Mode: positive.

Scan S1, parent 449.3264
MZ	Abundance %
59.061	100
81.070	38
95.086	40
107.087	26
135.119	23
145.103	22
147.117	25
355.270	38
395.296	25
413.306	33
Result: The ion is C27H45O5+. A better scan would help confirm this. RT = 286 s

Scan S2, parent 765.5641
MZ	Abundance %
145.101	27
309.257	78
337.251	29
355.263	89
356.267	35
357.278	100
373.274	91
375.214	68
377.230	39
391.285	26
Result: Best ion formula, uncertain: C48H77O7+. Confidence 0.66. RT = 286 s.
Annotated peaks: 145.101 C11H13+; 309.257 C23H33+; 337.251 C24H33O+; 355.263 C24H35O2+; 357.278 C24H37O2+; 373.274 C24H37O3+; 377.230 C22H33O5+; 391.285 C24H39O4+
Structure candidates for C48H76O7 [M+H]+, most likely first: CC(CCC(=O)OC1CCC2(C)C(CCC3C2CC(O)C2(C)C(C(C)CCC(=O)O)CCC32)C1)C1CCC2C3CCC4CC(O)CCC4(C)C3CC(=O)C12C 0.29; CC(CCC(=O)O)C1CCC2C3C(O)CC4CC(OC(=O)CCC(C)C5CCC6C7CCC8CC(O)CCC8(C)C7CC(=O)C56C)CCC4(C)C3CCC12C (in silico) 0.04; something else 0.67

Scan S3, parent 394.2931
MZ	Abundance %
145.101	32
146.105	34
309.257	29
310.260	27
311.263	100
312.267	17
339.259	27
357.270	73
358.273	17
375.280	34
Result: Best ion formula, uncertain: C23H40NO4+. A better scan would help confirm this. RT = 287 s

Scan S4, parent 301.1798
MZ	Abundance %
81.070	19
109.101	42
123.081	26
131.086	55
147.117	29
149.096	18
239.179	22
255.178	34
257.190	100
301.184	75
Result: Losses from the precursor: CO2 to 257.190. Formula candidates: C19H25O3+, score 0.87. Under C19H25O3+: main product ions: 257.190 C18H25O+, 239.179 C18H23+, 149.096 C10H13O+, 147.117 C11H15+, 131.086 C10H11+, 123.081 C8H11O+, 109.101 C8H13+, 81.070 C6H9+. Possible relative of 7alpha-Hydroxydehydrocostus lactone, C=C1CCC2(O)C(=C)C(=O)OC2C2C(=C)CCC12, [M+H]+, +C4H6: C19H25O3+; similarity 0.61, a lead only. RT = 291 s

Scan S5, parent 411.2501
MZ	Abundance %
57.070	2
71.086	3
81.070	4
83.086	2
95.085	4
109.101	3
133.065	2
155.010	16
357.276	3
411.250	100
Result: Best ion formula, uncertain: C24H36NaO4+. Confidence 0.76. RT = 293 s.
Annotated peaks: 57.070 C4H9+; 71.086 C5H11+; 81.070 C6H9+; 83.086 C6H11+; 95.085 C7H11+; 109.101 C8H13+; 133.065 C9H9O+; 411.250 C24H36NaO4+ precursor

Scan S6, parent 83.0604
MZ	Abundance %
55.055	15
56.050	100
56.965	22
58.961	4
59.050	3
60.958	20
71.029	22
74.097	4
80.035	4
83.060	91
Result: Tentatively Fomepizole, Cc1cn[nH]c1 (C4H6N2, [M+H]+). Confidence 0.67. RT = 293 s.
Annotated peaks: 56.050 C3H6N+ loss of HCN; 83.060 C4H7N2+ precursor
Structure candidates for C4H6N2 [M+H]+, most likely first: Fomepizole, Cc1cn[nH]c1 0.67; 4-methylimidazole, Cc1cnc[nH]1 0.07; something else 0.26

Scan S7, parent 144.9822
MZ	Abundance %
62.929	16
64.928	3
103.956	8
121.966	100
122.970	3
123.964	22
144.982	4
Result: Likely inorganic or metal-containing ion. Confidence 0.80. RT = 293 s

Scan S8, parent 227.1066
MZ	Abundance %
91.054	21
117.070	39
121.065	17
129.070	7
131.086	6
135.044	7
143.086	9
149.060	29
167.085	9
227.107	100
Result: Tentatively Pinosylvin methyl ether, COc1cc(O)cc(C=Cc2ccccc2)c1 (C15H14O2, [M+H]+). Class: Stilbenes. Confidence 0.65. RT = 294 s.
Annotated peaks: 91.054 C7H7+; 117.070 C9H9+; 121.065 C8H9O+; 129.070 C10H9+ loss of C5H6O2; 131.086 C10H11+ loss of C5H4O2; 135.044 C8H7O2+ loss of C7H8; 143.086 C11H11+ loss of C4H4O2; 149.060 C9H9O2+ loss of C6H6; 167.085 C13H11+ loss of C2H4O2; 227.107 C15H15O2+ precursor
Structure candidates for C15H14O2 [M+H]+, most likely first: Pinosylvin methyl ether, COc1cc(O)cc(C=Cc2ccccc2)c1 0.65; C=C1C(OC)=CC(=O)C1C=Cc1ccccc1 0.04; 5-methoxy-2-[(E)-2-phenylethenyl]phenol, COc1ccc(C=Cc2ccccc2)c(O)c1 0.03; something else 0.28

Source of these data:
Species: Mus musculus
Instrument: Q-Exactive
Preparation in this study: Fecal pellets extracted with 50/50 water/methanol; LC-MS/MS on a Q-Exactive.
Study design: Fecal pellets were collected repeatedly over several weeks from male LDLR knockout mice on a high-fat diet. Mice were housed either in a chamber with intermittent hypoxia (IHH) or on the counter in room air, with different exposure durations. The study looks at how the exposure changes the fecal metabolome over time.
Sample metadata: time: collection 12; genotype: LDLR knockout; treatment: intermittent hypoxia (IHH); medium: high-fat diet; cage: 1; material: feces; latitude and longitude as deposited: 32.84 N, 117.26 W; dose: 8 weeks; setting: In chamber; extract: 50/50 water/methanol
Data set: Mouse Fecal Metabolites
